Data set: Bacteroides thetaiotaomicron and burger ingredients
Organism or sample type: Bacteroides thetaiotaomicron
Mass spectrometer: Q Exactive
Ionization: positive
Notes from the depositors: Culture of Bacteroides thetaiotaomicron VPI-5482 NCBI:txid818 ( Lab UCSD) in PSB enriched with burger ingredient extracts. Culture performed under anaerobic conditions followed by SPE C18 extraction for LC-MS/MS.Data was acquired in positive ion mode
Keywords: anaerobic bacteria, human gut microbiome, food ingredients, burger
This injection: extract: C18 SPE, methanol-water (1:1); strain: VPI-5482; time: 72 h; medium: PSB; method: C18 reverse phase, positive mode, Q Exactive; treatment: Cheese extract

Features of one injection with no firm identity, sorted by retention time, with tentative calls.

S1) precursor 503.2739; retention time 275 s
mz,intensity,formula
86.097,100,C5H12N+
243.134,97,C11H19N2O4+
215.139,43,C10H19N2O3+
197.129,29,C10H17N2O2+
132.102,23,C6H14NO2+
261.145,20,C11H21N2O5+
102.055,14,C4H8NO2+
84.045,13,C4H6NO+
70.066,11,C4H8N+
372.177,9,C16H26N3O7+
241.082,5,C10H13N2O5+
225.123,4,
129.103,4,
120.081,3,
130.050,3,
148.061,3,
84.081,3,
72.081,3,
ID: [M+H]+ of C22H38N4O9; a weak lead is CC(C)CC(N)C(=O)NC(CCC(=O)O)C(=O)NC(CCC(=O)O)C(=O)NC(CC(C)C)C(=O)O or something close to it.
Candidates for C22H38N4O9 [M+H]+, with the chance of each: 0.34 CC(C)CC(N)C(=O)NC(CCC(=O)O)C(=O)NC(CCC(=O)O)C(=O)NC(CC(C)C)C(=O)O; 0.66 other

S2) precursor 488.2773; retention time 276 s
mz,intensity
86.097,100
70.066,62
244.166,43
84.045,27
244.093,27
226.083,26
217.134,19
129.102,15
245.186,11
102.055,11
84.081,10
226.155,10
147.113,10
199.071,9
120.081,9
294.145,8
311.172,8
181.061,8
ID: By mass alone: 147.113 C6H15N2O2+, 129.102 C6H13N2O+, 120.081 C8H10N+, 102.055 C4H8NO2+, 86.097 C5H12N+, 84.081 C5H10N+, 84.045 C4H6NO+, 70.066 C4H8N+. Often a marker: 86.097 (leucine or isoleucine immonium), 84.045 (glutamate or glutamine fragment), 70.066 (proline immonium); isomers are possible. Formula: undetermined. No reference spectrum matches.

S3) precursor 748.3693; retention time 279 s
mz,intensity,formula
70.066,100,C4H8N+
244.166,49,C11H22N3O3+
217.135,31,
129.102,28,C6H13N2O+
84.081,17,C5H10N+
233.097,17,
226.155,17,C11H20N3O2+
147.114,15,C6H15N2O2+
261.091,13,
185.093,10,C8H13N2O3+
167.082,8,C8H11N2O2+
130.087,8,C6H12NO2+
245.130,7,C14H17N2O2+
102.055,5,C4H8NO2+
203.103,5,C8H15N2O4+
120.081,5,C8H10N+
56.050,5,C3H6N+
171.076,4,C7H11N2O3+
ID: Likely CSCCC(NC(=O)C(N)CCC(=O)O)C(=O)N1CCCC1C(=O)NC(Cc1ccccc1)C(=O)N1CCCC1C(=O)NC(CCCCN)C(=O)O or a close isomer (C35H53N7O9S, [M+H]+).
Candidates for C35H53N7O9S [M+H]+, with the chance of each: 0.77 CSCCC(NC(=O)C(N)CCC(=O)O)C(=O)N1CCCC1C(=O)NC(Cc1ccccc1)C(=O)N1CCCC1C(=O)NC(CCCCN)C(=O)O; 0.23 other

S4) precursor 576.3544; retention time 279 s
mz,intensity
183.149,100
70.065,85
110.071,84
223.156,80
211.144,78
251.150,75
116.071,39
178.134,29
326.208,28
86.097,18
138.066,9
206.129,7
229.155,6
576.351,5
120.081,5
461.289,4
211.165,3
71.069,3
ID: By mass alone: 138.066 C6H8N3O+, 120.081 C8H10N+, 116.071 C5H10NO2+, 110.071 C5H8N3+, 86.097 C5H12N+, 70.065 C4H8N+. Often a marker: 110.071 (histidine immonium), 86.097 (leucine or isoleucine immonium), 70.065 (proline immonium); isomers are possible. Formula: undetermined. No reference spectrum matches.

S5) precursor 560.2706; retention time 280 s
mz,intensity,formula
70.066,100,C4H8N+
245.113,87,C10H17N2O5+
141.102,41,C7H13N2O+
120.081,35,C8H10N+
169.097,32,C8H13N2O2+
86.097,10,C5H12N+
217.134,7,C13H17N2O+
316.167,7,C17H22N3O3+
392.183,7,C19H26N3O6+
148.061,3,
86.060,3,
84.045,3,
171.077,3,
300.156,2,
72.081,2,
98.060,2,
132.102,2,
560.271,2,C27H38N5O8+ (precursor)
ID: Likely CC(N)C(=O)N1CCCC1C(=O)NC(Cc1ccccc1)C(=O)N1CCCC1C(=O)NC(CCC(=O)O)C(=O)O or a close isomer (C27H37N5O8, [M+H]+).
Candidates for C27H37N5O8 [M+H]+, with the chance of each: 0.77 CC(N)C(=O)N1CCCC1C(=O)NC(Cc1ccccc1)C(=O)N1CCCC1C(=O)NC(CCC(=O)O)C(=O)O; 0.23 other

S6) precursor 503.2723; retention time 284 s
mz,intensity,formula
86.097,100,C5H12N+
243.134,98,C11H19N2O4+
215.139,38,C10H19N2O3+
197.129,32,C10H17N2O2+
70.066,30,C4H8N+
132.102,27,C6H14NO2+
102.055,27,C4H8NO2+
261.122,25,
120.081,22,C8H10N+
129.102,21,C6H13N2O+
84.045,21,C4H6NO+
116.071,15,C5H10NO2+
136.076,15,C8H10NO+
84.081,14,C5H10N+
130.106,8,
372.177,7,C16H26N3O7+
225.124,7,C11H17N2O3+
121.084,7,
ID: [M+H]+ of C22H38N4O9; a weak lead is CC(C)CC(N)C(=O)NC(CCC(=O)O)C(=O)NC(CCC(=O)O)C(=O)NC(CC(C)C)C(=O)O or something close to it.
Candidates for C22H38N4O9 [M+H]+, with the chance of each: 0.34 CC(C)CC(N)C(=O)NC(CCC(=O)O)C(=O)NC(CCC(=O)O)C(=O)NC(CC(C)C)C(=O)O; 0.66 other

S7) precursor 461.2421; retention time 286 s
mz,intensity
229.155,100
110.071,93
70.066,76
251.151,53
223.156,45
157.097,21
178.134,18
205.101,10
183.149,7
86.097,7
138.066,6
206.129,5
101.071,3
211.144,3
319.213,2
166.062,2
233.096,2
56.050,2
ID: By mass alone: 157.097 C7H13N2O2+, 138.066 C6H8N3O+, 110.071 C5H8N3+, 86.097 C5H12N+, 70.066 C4H8N+. Often a marker: 110.071 (histidine immonium), 70.066 (proline immonium); isomers are possible. Formula: undetermined. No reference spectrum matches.

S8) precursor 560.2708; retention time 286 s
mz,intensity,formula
70.066,100,C4H8N+
245.113,89,C10H17N2O5+
141.102,43,C7H13N2O+
120.081,40,C8H10N+
169.097,35,C8H13N2O2+
86.097,16,C5H12N+
217.134,6,C13H17N2O+
316.166,6,C17H22N3O3+
392.183,6,C19H26N3O6+
185.165,5,C10H21N2O+
132.102,5,C6H14NO2+
148.061,4,
72.081,3,
84.045,3,
213.159,2,
560.271,2,C27H38N5O8+ (precursor)
298.154,2,
227.102,2,
ID: Likely CC(N)C(=O)N1CCCC1C(=O)NC(Cc1ccccc1)C(=O)N1CCCC1C(=O)NC(CCC(=O)O)C(=O)O or a close isomer (C27H37N5O8, [M+H]+).
Candidates for C27H37N5O8 [M+H]+, with the chance of each: 0.77 CC(N)C(=O)N1CCCC1C(=O)NC(Cc1ccccc1)C(=O)N1CCCC1C(=O)NC(CCC(=O)O)C(=O)O; 0.23 other
